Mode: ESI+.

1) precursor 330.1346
strong (>30%): 198.093 [C13H12NO+] 212.107 [C14H14NO+] 240.104 [C15H14NO2+ (C3H6O3 lost)]
medium (5-30%): 170.097 [C12H12N+] 184.077 [C12H10NO+] 196.075 [C13H10NO+] 197.084 210.054 [C13H8NO2+] 241.106 286.144 [C17H20NO3+ (CO2 lost)]
weak (<5%): 156.088 170.061 172.005 182.064 196.958 213.112 226.936 243.108
ID: Likely formula C18H19NO5 ([M+H]+, ion C18H20NO5+). tR 2.3 min.

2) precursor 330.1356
strong (>30%): 198.092 [C13H12NO+]
medium (5-30%): 92.051 108.048 109.042 173.008 184.941 198.063 199.095 210.092 [C14H12NO+] 218.057 226.889 231.014 231.996 250.005 266.088 290.018 296.894 299.112
ID: Likely formula C18H19NO5 ([M+H]+, ion C18H20NO5+). This scan alone may not settle the call. tR 2.4 min.

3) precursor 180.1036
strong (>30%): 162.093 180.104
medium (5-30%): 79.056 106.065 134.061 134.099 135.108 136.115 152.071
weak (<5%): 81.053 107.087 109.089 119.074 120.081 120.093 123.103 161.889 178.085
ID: Best ion formula, uncertain: C10H14NO2+. This scan alone may not settle the call. tR 2.4 min.

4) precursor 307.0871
strong (>30%): 92.051 [C6H6N+] 93.034 [C6H5O+] 95.061 [C5H7N2+] 96.070 108.046 120.046 123.081 [C8H11O+] 124.088 [C6H10N3+] 204.045 [C6H10N3O3S+] 241.110 [C13H13N4O+ (H2O2S lost)] 307.088 [precursor]
medium (5-30%): 80.050 [C5H6N+] 83.062 148.051 [C7H6N3O+] 182.061 184.009 212.107 213.113 [C12H13N4+ (CH2O3S lost)]
ID: Tentatively Cc1cc(C)nc(NS(=O)(=O)c2ccc(NC=O)cc2)n1 or a related isomer (C13H14N4O3S, [M+H]+). Likely class: Benzene and substituted derivatives. tR 2.3 min.
Possible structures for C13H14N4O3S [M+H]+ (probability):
- Cc1cc(C)nc(NS(=O)(=O)c2ccc(NC=O)cc2)n1 0.44
- something else 0.56

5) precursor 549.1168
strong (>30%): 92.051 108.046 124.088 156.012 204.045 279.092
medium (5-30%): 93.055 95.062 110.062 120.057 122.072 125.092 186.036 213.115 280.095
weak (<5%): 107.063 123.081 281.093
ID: Not annotated. tR 2.4 min.

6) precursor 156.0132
strong (>30%): 92.051 [C6H6N+ (*c1ccc(N)cc1)] 108.046 [C6H6NO+ (OS lost)]
medium (5-30%): 80.050 [C5H6N+ (CO2S lost)] 110.062 120.054
weak (<5%): 82.030 90.950 92.949 95.089 100.942 108.961 114.051 129.073 151.026 156.012 [precursor]
ID: [M+H-H2O]+ of C6H7NO3S, probably Sulfanilic acid, Nc1ccc(S(=O)(=O)O)cc1. tR 2.4 min.
Possible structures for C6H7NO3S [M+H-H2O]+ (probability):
- Sulfanilic acid, Nc1ccc(S(=O)(=O)O)cc1 0.84
- something else 0.16

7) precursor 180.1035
strong (>30%): 152.108 [C9H14NO+ (CO lost)] 180.103 [precursor]
medium (5-30%): 80.053 82.065 [C5H8N+ (C5H6O2 lost)] 96.082 [C6H10N+ (C4H4O2 lost)] 105.064 106.066 [C7H8N+ (C3H6O2 lost)] 119.073 124.078 124.114 129.979 134.097 [C9H12N+ (CH2O2 lost)] 135.103 136.113 [C9H14N+ (CO2 lost)] 152.079 162.093 [C10H12NO+ (H2O lost)]
weak (<5%): 134.064 163.093
ID: Best ion formula, uncertain: C10H14NO2+. This scan alone may not settle the call. tR 2.3 min.

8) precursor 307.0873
strong (>30%): 96.070 123.080 [C8H11O+] 124.088 [C6H10N3+] 136.040 [C7H6NO2+] 148.052 204.043 [C6H10N3O3S+] 241.108 [C13H13N4O+ (H2O2S lost)] 307.087 [precursor]
medium (5-30%): 92.051 [C6H6N+] 93.036 [C3H9OS+] 95.062 [C5H7N2+] 108.046 120.047 [C4H10NOS+] 122.068 125.072 [C6H9N2O+] 184.005 213.111 238.085
ID: Likely formula C13H14N4O3S ([M+H]+, ion C13H15N4O3S+). Likely class: Benzene and substituted derivatives. tR 2.3 min.
Possible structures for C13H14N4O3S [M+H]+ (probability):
- formylsulfamethin, Cc1cc(NS(=O)(=O)c2ccc(NC=O)cc2)nc(C)n1 0.25
- Cc1cc(C)nc(NS(=O)(=O)c2ccc(NC=O)cc2)n1 0.14
- C=Nc1ccc(S(=O)(=O)Nc2nc(C)cc(C)n2)cc1O (in silico) 0.08
- something else 0.53

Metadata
MS platform: maXis
Run type: blank
Data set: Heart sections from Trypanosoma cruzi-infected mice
